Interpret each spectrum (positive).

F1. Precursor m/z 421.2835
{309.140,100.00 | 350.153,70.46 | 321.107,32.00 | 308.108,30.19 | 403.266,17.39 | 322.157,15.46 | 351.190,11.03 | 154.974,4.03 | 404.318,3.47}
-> The ion is C27H37N2O2+. A better scan would help confirm this. tR 2432 s.

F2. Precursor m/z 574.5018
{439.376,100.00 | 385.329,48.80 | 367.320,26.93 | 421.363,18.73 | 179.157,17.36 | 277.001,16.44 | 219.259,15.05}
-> Formula candidates: C33H68NO6+ (score 0.13, explains 29%). tR 1964 s.

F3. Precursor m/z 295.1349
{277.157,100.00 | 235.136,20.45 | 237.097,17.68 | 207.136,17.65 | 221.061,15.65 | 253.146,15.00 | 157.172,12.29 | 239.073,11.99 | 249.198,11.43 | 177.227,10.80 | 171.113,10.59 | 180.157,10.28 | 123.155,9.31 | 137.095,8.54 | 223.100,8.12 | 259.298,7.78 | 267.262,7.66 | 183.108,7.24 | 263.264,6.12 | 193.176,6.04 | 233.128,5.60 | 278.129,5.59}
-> Losses from the precursor: C4H8 to 239.073. tR 4772 s.

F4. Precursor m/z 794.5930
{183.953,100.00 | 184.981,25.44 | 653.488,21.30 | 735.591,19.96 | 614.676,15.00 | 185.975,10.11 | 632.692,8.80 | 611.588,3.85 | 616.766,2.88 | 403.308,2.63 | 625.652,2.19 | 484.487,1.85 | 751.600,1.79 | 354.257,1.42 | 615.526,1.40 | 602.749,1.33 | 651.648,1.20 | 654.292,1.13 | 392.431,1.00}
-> Ion formula probably C46H83NO7P+. The selected precursor is its M+2 isotope peak. tR 3195 s.

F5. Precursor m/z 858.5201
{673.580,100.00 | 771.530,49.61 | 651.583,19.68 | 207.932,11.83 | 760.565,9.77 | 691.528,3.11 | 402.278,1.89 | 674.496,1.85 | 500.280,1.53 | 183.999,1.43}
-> The ion is C46H78NNaO10P+. A better scan would help confirm this. tR 3062 s.

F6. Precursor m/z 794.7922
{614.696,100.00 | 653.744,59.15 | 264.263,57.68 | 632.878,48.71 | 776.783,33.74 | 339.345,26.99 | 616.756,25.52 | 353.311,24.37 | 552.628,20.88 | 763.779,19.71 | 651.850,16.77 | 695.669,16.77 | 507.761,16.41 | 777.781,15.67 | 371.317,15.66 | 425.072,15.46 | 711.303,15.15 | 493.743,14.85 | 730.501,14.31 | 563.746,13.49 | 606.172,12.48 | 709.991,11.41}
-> Ion formula probably C51H104NO4+. tR 4434 s.

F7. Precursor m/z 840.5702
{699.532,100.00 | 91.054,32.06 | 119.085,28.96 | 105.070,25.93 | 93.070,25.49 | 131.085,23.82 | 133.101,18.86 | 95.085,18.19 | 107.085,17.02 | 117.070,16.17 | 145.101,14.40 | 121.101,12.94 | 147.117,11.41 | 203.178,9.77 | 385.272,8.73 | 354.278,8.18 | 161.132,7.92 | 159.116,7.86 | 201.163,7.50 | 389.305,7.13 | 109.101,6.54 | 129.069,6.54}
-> C46H83NO10P+; most likely C46H79O10P as [M+NH4]+. No structure assigned. Likely class: Glycerophospholipids. Estimated probability 0.82. tR 3119 s.
Peak formulas, by exact mass: 91.054 C7H7+; 93.070 C7H9+; 95.085 C7H11+; 105.070 C8H9+; 107.085 C8H11+; 109.101 C8H13+; 117.070 C9H9+; 119.085 C9H11+; 121.101 C9H13+; 129.069 C10H9+; 131.085 C10H11+; 133.101 C10H13+; 145.101 C11H13+; 147.117 C11H15+; 159.116 C12H15+; 161.132 C12H17+; 201.163 C15H21+; 203.178 C15H23+; 354.278 C24H36NO+; 389.305 C25H41O3+; 699.532 C40H76O7P+

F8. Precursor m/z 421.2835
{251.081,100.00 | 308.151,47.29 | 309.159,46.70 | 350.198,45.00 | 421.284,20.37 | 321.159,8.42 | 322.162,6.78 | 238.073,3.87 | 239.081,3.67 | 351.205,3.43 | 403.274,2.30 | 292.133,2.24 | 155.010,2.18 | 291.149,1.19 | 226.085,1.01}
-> Tentatively 1-(2-ethylhexylamino)-4-(pentylamino)anthracene-9,10-dione, CCCCCNc1ccc(NCC(CC)CCCC)c2c1C(=O)c1ccccc1C2=O or a related isomer (C27H36N2O2, [M+H]+). Likely class: Anthracenes. Estimated probability 0.52. tR 2567 s.
Structure candidates for C27H36N2O2 [M+H]+, most likely first: CCCCCCCCNc1ccc(NCCCCC)c2c1C(=O)c1ccccc1C2=O (in silico), p=14%; 1-(2-ethylhexylamino)-4-(pentylamino)anthracene-9,10-dione, CCCCCNc1ccc(NCC(CC)CCCC)c2c1C(=O)c1ccccc1C2=O, p=6%; CCCCC(CC)CNc1ccc(NCCC(C)C)c2c1C(=O)c1ccccc1C2=O, p=4%; something else, p=76%
Peak formulas, by exact mass: 251.081 C15H11N2O2+; 308.151 C19H20N2O2+•; 309.159 C19H21N2O2+; 321.159 C20H21N2O2+; 350.198 C22H26N2O2+•; 421.284 C27H37N2O2+ precursor

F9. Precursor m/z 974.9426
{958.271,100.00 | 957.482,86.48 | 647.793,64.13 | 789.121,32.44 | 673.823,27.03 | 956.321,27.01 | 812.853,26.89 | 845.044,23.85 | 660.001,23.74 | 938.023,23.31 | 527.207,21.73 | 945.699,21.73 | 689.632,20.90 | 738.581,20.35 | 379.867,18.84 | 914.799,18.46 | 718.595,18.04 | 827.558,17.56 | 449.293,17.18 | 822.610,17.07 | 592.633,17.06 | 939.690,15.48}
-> Ion formula probably C63H124NO5+. tR 4502 s.

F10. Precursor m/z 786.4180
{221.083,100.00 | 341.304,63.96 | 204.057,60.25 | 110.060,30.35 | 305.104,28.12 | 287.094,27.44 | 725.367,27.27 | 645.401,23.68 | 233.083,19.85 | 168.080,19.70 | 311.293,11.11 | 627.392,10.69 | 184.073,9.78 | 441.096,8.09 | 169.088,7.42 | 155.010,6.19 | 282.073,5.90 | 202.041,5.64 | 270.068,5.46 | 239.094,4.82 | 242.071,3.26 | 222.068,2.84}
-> Losses from the precursor: C2H8NO4P to 645.401. By mass alone: 110.060 C6H8NO+. tR 1620 s.

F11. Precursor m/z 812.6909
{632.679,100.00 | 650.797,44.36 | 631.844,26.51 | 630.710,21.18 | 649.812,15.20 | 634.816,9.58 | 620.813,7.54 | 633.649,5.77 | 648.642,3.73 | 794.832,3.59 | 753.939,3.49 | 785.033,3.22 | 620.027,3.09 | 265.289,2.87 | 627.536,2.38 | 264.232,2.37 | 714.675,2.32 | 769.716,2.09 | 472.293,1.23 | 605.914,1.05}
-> Ion formula probably C48H94NO8+. A better scan would help confirm this. tR 3835 s.

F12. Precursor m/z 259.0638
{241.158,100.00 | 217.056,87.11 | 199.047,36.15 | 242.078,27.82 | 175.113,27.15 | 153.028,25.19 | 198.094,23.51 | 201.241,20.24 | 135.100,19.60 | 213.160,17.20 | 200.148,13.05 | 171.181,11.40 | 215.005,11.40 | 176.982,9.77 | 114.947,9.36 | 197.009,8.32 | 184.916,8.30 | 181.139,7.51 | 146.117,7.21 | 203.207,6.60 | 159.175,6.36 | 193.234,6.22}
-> No annotation. tR 5329 s.

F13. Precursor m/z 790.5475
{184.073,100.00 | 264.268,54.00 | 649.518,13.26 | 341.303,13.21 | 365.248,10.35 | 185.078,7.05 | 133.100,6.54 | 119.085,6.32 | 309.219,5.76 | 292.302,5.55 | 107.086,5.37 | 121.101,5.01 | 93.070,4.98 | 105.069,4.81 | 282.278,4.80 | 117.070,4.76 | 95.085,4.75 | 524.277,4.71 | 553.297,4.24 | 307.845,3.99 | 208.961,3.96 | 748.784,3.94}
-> By mass alone: 121.101 C9H13+, 119.085 C9H11+, 107.086 C8H11+. tR 2877 s.

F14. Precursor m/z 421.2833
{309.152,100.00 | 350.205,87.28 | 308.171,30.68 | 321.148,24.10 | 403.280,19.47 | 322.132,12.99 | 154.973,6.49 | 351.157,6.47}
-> The ion is C27H37N2O2+. A better scan would help confirm this. tR 2368 s.

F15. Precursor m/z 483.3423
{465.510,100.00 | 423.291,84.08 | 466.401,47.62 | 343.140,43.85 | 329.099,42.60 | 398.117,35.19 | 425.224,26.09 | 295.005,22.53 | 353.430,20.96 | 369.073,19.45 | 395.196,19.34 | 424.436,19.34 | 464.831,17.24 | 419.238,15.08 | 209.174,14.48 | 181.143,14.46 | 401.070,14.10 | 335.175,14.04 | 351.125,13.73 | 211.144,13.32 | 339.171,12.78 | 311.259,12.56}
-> Ion formula probably C29H48NaO4+. Another ion of the same compound would help confirm this. tR 5081 s.

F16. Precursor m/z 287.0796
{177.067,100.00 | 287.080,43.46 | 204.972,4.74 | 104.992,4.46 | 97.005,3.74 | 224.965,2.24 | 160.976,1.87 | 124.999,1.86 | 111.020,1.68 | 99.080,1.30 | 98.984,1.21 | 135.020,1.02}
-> Ion formula probably C9H21O6P2+. Estimated probability 0.67. tR 5132 s.
Structure candidates for C9H20O6P2 [M+H]+, most likely first: CCC1(COP(C)(=O)OC)COP(C)(=O)OC1, p=29%; something else, p=71%
Peak formulas, by exact mass: 177.067 C7H14O3P+; 287.080 C9H21O6P2+ precursor

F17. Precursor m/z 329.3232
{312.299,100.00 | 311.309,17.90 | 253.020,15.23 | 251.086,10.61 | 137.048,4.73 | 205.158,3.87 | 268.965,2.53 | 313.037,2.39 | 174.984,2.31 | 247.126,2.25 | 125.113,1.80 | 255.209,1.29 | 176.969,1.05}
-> The ion is C20H42NO2+. The selected precursor is its M+1 isotope peak. tR 1656 s.

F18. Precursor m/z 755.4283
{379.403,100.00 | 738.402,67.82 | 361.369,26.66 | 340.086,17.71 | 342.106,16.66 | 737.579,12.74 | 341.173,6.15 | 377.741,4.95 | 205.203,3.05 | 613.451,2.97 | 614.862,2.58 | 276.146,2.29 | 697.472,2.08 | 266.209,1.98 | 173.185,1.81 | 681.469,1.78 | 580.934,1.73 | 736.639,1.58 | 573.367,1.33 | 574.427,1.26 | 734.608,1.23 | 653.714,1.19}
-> Formula candidates: C38H63N2O13+ (score 0.58, explains 68%). The first would be C38H59NO13 as [M+NH4]+. Under C38H63N2O13+: main product ions: 738.402 C38H60NO13+, 379.403 C25H51N2+, 341.173 C21H25O4+, 340.086 C11H18NO11+. Losses from the precursor: NH3 to 738.402. tR 3848 s.

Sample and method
Organism: Mus musculus
Mass spectrometer: LTQ Orbitrap Velos
Preparation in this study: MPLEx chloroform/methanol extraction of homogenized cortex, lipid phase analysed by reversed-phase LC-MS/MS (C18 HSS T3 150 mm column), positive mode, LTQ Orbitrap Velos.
Extract: MPLEx chloroform/methanol, lipid phase
Strain: C57BL/6J
Time: 1 days
Method: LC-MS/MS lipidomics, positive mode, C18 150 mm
Material: brain cortex
Treatment: West Nile virus E218A mutant
Dataset: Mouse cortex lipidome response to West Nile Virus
Tags: omics, lipidomics, WNV
